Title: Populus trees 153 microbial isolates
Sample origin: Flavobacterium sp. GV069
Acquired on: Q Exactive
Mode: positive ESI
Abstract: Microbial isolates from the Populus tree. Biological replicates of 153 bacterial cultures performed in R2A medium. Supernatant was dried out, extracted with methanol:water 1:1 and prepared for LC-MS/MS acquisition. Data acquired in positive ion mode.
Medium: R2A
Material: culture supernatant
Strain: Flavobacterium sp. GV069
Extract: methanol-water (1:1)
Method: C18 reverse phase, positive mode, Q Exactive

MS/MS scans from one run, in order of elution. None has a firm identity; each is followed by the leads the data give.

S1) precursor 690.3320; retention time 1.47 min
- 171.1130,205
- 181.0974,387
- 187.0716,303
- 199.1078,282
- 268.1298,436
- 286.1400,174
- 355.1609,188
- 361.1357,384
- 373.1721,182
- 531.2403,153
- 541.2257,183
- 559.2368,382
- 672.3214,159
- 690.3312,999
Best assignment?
Ion formula probably C28H48N7O13+. Estimated probability 0.75.
Peaks: 171.1130 C8H15N2O2+; 181.0974 C9H13N2O2+; 187.0716 C7H11N2O4+; 199.1078 C9H15N2O3+; 286.1400 C12H20N3O5+; 531.2403 C21H35N6O10+; 541.2257 C22H33N6O10+; 672.3214 C28H46N7O12+; 690.3312 precursor

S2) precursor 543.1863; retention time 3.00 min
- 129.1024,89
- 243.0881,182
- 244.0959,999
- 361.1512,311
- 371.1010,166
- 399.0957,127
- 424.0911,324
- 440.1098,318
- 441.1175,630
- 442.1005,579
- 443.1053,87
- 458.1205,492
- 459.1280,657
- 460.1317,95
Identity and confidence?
Small ions: 129.1024 C6H13N2O+. No formula scored well. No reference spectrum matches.

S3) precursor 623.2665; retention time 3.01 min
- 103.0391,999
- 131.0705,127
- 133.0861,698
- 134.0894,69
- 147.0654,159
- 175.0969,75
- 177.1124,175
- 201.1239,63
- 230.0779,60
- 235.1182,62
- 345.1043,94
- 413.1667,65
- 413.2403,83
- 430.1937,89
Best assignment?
Small ions: 147.0654 C6H11O4+, 133.0861 C6H13O3+, 131.0705 C6H11O3+, 103.0391 C4H7O3+. Commonly read as 133.0861 (polyethylene glycol unit), though other structures fit. Candidate ion formulas, none certain: C26H43N2O15+ (score 0.31, explains 90%). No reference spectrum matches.

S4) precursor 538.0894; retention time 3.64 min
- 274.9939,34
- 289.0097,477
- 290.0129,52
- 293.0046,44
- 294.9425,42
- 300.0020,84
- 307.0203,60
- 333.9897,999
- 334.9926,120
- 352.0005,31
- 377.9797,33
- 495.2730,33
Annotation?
Candidate ion formulas, none certain: C20H25KN3O10S+ (score 0.32, explains 94%). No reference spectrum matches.

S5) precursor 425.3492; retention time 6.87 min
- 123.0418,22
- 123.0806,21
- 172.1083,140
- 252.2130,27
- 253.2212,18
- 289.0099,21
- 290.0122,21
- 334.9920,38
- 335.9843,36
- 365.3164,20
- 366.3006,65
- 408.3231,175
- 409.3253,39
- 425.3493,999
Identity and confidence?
Likely formula C23H44N4O3 ([M+H]+, ion C23H45N4O3+). Class: Carboxylic acids and derivatives. Estimated probability 0.83.
Peaks: 123.0418 C5H5N3O+•; 123.0806 C8H11O+; 172.1083 C7H14N3O2+; 365.3164 C22H41N2O2+; 366.3006 C22H40NO3+; 408.3231 C23H42N3O3+; 425.3493 precursor

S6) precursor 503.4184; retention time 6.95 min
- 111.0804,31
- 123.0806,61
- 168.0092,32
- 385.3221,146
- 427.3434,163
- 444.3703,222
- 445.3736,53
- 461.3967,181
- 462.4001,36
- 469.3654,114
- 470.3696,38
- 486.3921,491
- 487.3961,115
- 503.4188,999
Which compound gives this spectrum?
Losses from the precursor: NH3 to 486.3921. Candidate ion formulas, none certain: C26H55N4O5+ (score 0.78, explains 68%). Assuming C26H55N4O5+: peaks explained: 486.3921 C26H52N3O5+, 461.3967 C25H53N2O5+, 444.3703 C25H50NO5+, 385.3221 C25H41N2O+, 123.0806 C8H11O+, 111.0804 C7H11O+. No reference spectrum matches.

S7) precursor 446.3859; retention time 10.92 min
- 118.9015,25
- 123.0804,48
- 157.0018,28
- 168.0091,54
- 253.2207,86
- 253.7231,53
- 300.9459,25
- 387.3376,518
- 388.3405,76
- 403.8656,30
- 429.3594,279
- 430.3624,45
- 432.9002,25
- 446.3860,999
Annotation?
Ion formula probably C26H48N5O+. Estimated probability 0.52.
Peaks: 123.0804 C8H11O+; 387.3376 C25H43N2O+; 429.3594 C26H45N4O+; 446.3860 precursor
